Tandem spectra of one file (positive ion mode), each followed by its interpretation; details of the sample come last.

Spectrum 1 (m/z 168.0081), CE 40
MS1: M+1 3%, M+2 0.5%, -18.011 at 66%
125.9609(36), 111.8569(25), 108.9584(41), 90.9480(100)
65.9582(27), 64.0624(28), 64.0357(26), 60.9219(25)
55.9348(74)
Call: Likely inorganic or metal-containing ion. Confidence 0.80. tR 313 s.

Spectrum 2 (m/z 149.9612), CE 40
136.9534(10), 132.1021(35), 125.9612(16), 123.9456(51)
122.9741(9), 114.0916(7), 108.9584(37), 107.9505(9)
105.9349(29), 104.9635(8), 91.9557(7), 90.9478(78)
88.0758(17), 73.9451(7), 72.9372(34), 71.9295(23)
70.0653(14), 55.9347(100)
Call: Likely inorganic or metal-containing ion. Confidence 0.80. The spectrum may be mixed. tR 317 s.

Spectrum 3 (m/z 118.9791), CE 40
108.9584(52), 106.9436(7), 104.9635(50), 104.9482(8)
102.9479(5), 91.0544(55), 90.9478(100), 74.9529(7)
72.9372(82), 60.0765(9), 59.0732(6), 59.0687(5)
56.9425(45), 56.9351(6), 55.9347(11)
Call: Likely inorganic or metal-containing ion. Confidence 0.80. The spectrum may be mixed. tR 321 s.

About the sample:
Species: Mus musculus
Instrument: Thermo Q Exactive HF hybrid Orbitrap
Treatment: cold exposure 4 C
Time: 2 days
Material: brown adipose tissue
Genotype: wild type
Method: positive mode, BEH C18
Dataset: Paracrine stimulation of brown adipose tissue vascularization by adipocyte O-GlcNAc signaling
